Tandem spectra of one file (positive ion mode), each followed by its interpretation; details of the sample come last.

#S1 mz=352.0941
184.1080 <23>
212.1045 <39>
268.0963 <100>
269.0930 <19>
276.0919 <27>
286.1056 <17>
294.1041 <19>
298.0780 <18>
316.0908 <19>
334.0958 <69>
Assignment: Tentatively Coumarin 314, CCOC(=O)c1cc2cc3c4c(c2oc1=O)CCCN4CCC3 (C18H19NO4, [M+K]+). Elutes at 355 s.

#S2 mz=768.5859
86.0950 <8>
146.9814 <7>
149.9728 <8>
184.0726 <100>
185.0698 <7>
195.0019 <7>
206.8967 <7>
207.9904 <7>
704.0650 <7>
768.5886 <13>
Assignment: Tentative composition C44H83NO7P+. Elutes at 411 s.

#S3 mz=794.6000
184.0732 <100>
214.0690 <8>
280.1323 <9>
310.1167 <8>
366.9678 <8>
370.0932 <8>
605.5442 <19>
606.5462 <19> C38H72NO4+ (C8H13O3P lost)
607.5515 <13>
715.1217 <9>
Assignment: Tentatively the lipid PC O-38:5 (C46H84NO7P, [M+H]+). A better scan would help confirm this. Elutes at 418 s.

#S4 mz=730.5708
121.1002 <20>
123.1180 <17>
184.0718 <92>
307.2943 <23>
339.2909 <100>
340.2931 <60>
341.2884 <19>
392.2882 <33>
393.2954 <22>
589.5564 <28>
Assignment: Tentative composition C41H81NO7P+. Elutes at 426 s.

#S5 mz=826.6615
146.9805 <10>
174.1855 <12> C10H24NO+
184.0308 <9>
184.0725 <100>
348.9762 <10>
405.2197 <11>
509.3194 <10>
511.3807 <9>
733.5095 <9>
774.5441 <10>
Assignment: Tentatively the lipid PC O-40:3 (C48H92NO7P, [M+H]+). A better scan would help confirm this. Elutes at 474 s.

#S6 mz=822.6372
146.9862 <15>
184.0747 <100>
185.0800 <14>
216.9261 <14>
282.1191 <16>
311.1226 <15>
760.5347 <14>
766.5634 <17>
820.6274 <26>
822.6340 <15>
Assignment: Tentative composition C48H89NO7P+. Elutes at 478 s.

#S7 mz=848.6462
86.0950 <12>
119.8622 <11>
184.0722 <100>
186.0779 <11>
455.8326 <12>
790.5728 <13> C46H81NO7P+ (C4H10 lost)
791.5652 <12>
794.5865 <14>
797.5951 <11>
808.0009 <11>
Assignment: Tentatively the lipid PC O-42:6 (C50H90NO7P, [M+H]+). A better scan would help confirm this. Elutes at 489 s.

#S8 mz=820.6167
104.1073 <8> C5H14NO+
146.9840 <7> C4H4O4P+
184.0725 <100>
613.5407 <9>
758.5203 <9>
759.5201 <30>
760.5290 <8>
761.5550 <12>
762.5432 <10> C44H77NO7P+ (C4H10 lost)
818.5939 <8>
Assignment: Probably PC O-40:6, C48H86NO7P, as [M+H]+. Elutes at 505 s.

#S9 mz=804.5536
146.9809 <34>
168.0668 <9>
184.0729 <100>
185.0768 <22>
192.9515 <9>
621.4800 <12>
622.4858 <11> C40H64NO4+ (C6H15O4P lost)
625.5125 <12>
746.4775 <10> C42H69NO8P+ (C4H10 lost)
804.5554 <28> C46H79NO8P+ (precursor)
Assignment: Probably PC 38:7, C46H78NO8P, as [M+H]+. Elutes at 509 s.

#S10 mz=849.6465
184.0733 <100>
185.0749 <22>
304.0138 <6>
581.1628 <6>
599.4991 <7>
661.6270 <6>
731.4953 <8>
735.5096 <6> C41H72N2O7P+ (C8H18 lost)
750.5010 <6>
782.5634 <6>
Assignment: Probably SM 44:6;O3, C49H89N2O7P, as [M+H]+. Elutes at 519 s.

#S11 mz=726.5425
97.1001 <21> C7H13+
184.0721 <80>
337.2773 <58> C24H35N+•
338.2774 <22>
339.2879 <100> C21H39O3+
361.2724 <30> C23H37O3+
392.2915 <35> C20H43NO4P+
585.5247 <37> C39H69O3+ (C2H8NO4P lost)
586.5229 <20>
589.5532 <29> C39H73O3+ (C2H4NO4P lost)
Assignment: Tentative composition C41H77NO7P+. Elutes at 524 s.

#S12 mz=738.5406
135.1180 <7>
146.9796 <18>
184.0727 <100>
185.0755 <16>
240.2434 <9>
293.3057 <9>
337.1022 <8>
361.2684 <10>
683.4981 <16> C39H72O7P+ (C3H5N lost)
734.5560 <8>
Assignment: Probably PC O-34:5, C42H76NO7P, as [M+H]+. Elutes at 527 s.

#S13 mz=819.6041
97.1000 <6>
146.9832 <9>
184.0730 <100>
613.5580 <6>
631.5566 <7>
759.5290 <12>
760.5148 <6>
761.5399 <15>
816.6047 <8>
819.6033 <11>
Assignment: Tentatively the lipid PC O-40:7 (C48H84NO7P, [M+H]+). The selected precursor is its M+1 isotope peak. Elutes at 531 s.

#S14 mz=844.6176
146.9825 <9>
184.0723 <100>
269.1009 <9>
641.5798 <11>
745.4786 <10>
774.5391 <10> C45H77NO7P+ (C5H10 lost)
782.5651 <13> C48H79O6P+•
783.5463 <16>
785.5458 <20> C47H78O7P+ (C3H9N lost)
844.6180 <19> C50H87NO7P+ (precursor)
Assignment: Tentatively the lipid PC O-42:8 (C50H86NO7P, [M+H]+). A better scan would help confirm this. Elutes at 534 s.

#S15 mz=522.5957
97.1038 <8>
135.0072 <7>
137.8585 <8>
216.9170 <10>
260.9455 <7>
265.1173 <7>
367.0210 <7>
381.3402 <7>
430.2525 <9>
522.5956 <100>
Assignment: Tentative composition C36H76N+. Elutes at 550 s.

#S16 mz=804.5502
86.0960 <7> C5H12N+
125.0003 <5> C2H6O4P+
146.9810 <5>
184.0733 <100>
185.0757 <7>
622.4875 <5>
625.5175 <6>
745.4753 <11> C43H70O8P+ (C3H9N lost)
749.5054 <9>
804.5521 <11> C46H79NO8P+ (precursor)
Assignment: Ion C46H79NO8P+, likely [M+H]+ of C46H78NO8P; structure open. Likely class: Glycerophospholipids. Elutes at 554 s.

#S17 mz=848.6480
86.0968 <6> C5H12N+
125.0010 <6>
146.9787 <16>
184.0737 <100>
185.0727 <8>
746.6177 <6> C46H85NO4P+ (C4H6O3 lost)
788.5679 <8>
794.5955 <7>
807.9909 <9>
848.6564 <7> C50H91NO7P+ (precursor)
Assignment: Tentatively the lipid PC O-42:6 (C50H90NO7P, [M+H]+). A better scan would help confirm this. Elutes at 558 s.

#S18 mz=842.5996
95.0831 <14>
96.0860 <15>
140.0683 <18> C5H11NNaO2+
146.9833 <33> C4H4O4P+
184.0735 <100>
655.5643 <19>
661.5569 <18>
783.5420 <23>
786.5913 <15>
842.5949 <38> C48H86NNaO7P+ (precursor)
Assignment: Tentative composition C48H86NNaO7P+. Another ion of the same compound would help confirm this. Elutes at 558 s.

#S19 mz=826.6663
86.1023 <5>
124.9990 <9> C2H6O4P+
146.9828 <10>
184.0730 <100>
185.0753 <11>
647.4973 <14> C36H72O7P+ (C12H21N lost)
648.4989 <5>
710.5033 <6>
771.4952 <11>
823.6286 <7>
Assignment: Probably PC O-40:3, C48H92NO7P, as [M+H]+. Elutes at 559 s.

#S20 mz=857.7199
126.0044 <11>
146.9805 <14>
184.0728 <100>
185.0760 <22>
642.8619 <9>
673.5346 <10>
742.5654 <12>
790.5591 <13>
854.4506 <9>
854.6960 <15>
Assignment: Tentatively the lipid PC O-42:2 (C50H98NO7P, [M+H]+). The selected precursor is its M+1 isotope peak. Elutes at 561 s.

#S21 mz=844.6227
146.9827 <16> C2H5NaO4P+
184.0731 <100>
660.5294 <14>
661.5463 <14>
783.5493 <31>
784.5159 <16>
785.5410 <20> C45H79NaO7P+ (C3H9N lost)
790.6037 <16> C45H86NNaO6P+ (C3H2O lost)
842.5983 <19>
844.6238 <19> C48H88NNaO7P+ (precursor)
Assignment: Tentative composition C48H88NNaO7P+. Another ion of the same compound would help confirm this. Elutes at 565 s.

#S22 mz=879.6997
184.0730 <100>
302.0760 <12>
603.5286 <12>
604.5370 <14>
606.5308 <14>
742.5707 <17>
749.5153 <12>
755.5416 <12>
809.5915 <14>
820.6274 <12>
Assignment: Tentatively the lipid PC O-44:5 (C52H96NO7P, [M+H]+). The selected precursor is its M+1 isotope peak. Elutes at 565 s.

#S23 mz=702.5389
151.1485 <7> C11H19+
171.1424 <7>
184.0738 <100>
268.2890 <8>
285.1384 <7>
337.2739 <30> C21H37O3+
338.2816 <11> C17H41NO3P+
339.2854 <15>
350.1653 <7>
364.2632 <11>
Assignment: Tentative composition C39H77NO7P+. Elutes at 569 s.

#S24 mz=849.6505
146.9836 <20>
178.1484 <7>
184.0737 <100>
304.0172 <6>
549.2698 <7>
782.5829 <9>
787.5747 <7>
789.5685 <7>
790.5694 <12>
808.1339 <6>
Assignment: Tentative composition C50H91NO7P+. The selected precursor is its M+1 isotope peak. Elutes at 571 s.

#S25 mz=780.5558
146.9814 <20>
184.0729 <100>
331.2808 <14>
337.2709 <19>
390.3027 <11> C24H40NO3+
597.4857 <23>
721.4754 <16> C41H70O8P+ (C3H9N lost)
722.4941 <12>
723.4911 <12> C41H72O8P+ (C3H7N lost)
780.5651 <15>
Assignment: Probably PC 36:5, C44H78NO8P, as [M+H]+. Elutes at 603 s.

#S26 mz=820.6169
87.1050 <8>
133.0923 <8>
182.0378 <9>
184.0731 <100>
651.5494 <10>
754.5313 <10>
761.5511 <20> C45H78O7P+ (C3H9N lost)
816.5822 <8>
818.5879 <9>
820.6173 <9> C48H87NO7P+ (precursor)
Assignment: Tentatively the lipid PC O-40:6 (C48H86NO7P, [M+H]+). Elutes at 603 s.

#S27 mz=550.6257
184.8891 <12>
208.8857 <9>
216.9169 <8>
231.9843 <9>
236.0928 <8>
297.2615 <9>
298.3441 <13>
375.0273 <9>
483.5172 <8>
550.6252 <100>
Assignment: Tentative composition C38H80N+. A better scan would help confirm this. Elutes at 622 s.

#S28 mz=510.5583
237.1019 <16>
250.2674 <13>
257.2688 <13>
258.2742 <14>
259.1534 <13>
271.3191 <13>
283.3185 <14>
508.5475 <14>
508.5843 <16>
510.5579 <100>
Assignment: Tentative composition C34H72NO+. The call may need more than this one scan. Some main peaks are unassigned, so the spectrum may be mixed. Elutes at 623 s.

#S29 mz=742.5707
146.9809 <11>
183.1738 <6> C12H23O+
184.0724 <100>
196.8673 <6>
537.5289 <10> C38H67N+•
603.5371 <10> C39H71O4+ (C3H10NO3P lost)
605.5452 <6>
683.5002 <17> C39H72O7P+ (C3H9N lost)
684.4955 <9> C38H71NO7P+ (C4H10 lost)
742.5650 <10>
Assignment: Ion C42H81NO7P+, likely [M+H]+ of C42H80NO7P; structure open. Likely class: Glycerophospholipids. Elutes at 624 s.

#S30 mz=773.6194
83.0892 <5>
98.9825 <5>
164.0097 <6> C4H7NO4P+
184.0719 <100>
185.0791 <11>
217.9308 <5>
436.6875 <5>
770.5010 <6>
770.5823 <6>
773.6219 <6> C43H86N2O7P+ (precursor)
Assignment: Tentative composition C43H86N2O7P+. Elutes at 624 s.

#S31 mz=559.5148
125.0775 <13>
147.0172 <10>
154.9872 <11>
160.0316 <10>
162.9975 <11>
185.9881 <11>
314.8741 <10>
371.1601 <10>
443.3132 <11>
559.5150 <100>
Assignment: Tentative composition C34H68N2NaO2+. Another ion of the same compound would help confirm this. Elutes at 625 s.

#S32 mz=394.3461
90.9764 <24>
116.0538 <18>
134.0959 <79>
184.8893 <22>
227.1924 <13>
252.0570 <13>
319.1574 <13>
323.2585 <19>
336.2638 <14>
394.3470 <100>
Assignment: Tentative composition C28H44N+. The call may need more than this one scan. Some main peaks are unassigned, so the spectrum may be mixed. Elutes at 630 s.

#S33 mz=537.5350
133.1063 <3>
253.2611 <3>
254.2573 <4>
267.2322 <3>
281.2940 <15> C18H37N2+
282.2785 <100> C18H36NO+
283.2813 <27>
284.2854 <4>
299.3060 <15> C18H39N2O+
310.3246 <3>
Assignment: Ion C34H69N2O2+, likely [M+H]+ of C34H68N2O2; structure open. A better scan would help confirm this. Elutes at 632 s.
Candidates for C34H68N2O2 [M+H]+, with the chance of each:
N-[2-(hexadecanoylamino)ethyl]hexadecanamide, CCCCCCCCCCCCCCCC(=O)NCCNC(=O)CCCCCCCCCCCCCCC: 28%
2-hexyl-N-[2-(2-hexyldecanoylamino)ethyl]decanamide, CCCCCCCCC(CCCCCC)C(=O)NCCNC(=O)C(CCCCCC)CCCCCCCC: 3%
something else: 69%

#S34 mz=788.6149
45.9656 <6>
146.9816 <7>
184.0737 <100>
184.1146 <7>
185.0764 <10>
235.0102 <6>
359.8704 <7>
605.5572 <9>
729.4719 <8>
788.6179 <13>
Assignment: Ion C44H87NO8P+, likely [M+H]+ of C44H86NO8P; structure open. Likely class: Glycerophospholipids. Elutes at 648 s.

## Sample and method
Acquired on: maXis
Preparation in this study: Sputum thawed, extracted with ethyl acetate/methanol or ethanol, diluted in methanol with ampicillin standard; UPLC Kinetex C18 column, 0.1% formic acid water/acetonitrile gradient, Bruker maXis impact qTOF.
Run type: pooled QC
Method: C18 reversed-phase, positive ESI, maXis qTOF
Study: Cross Sectional CF Sputum Samples
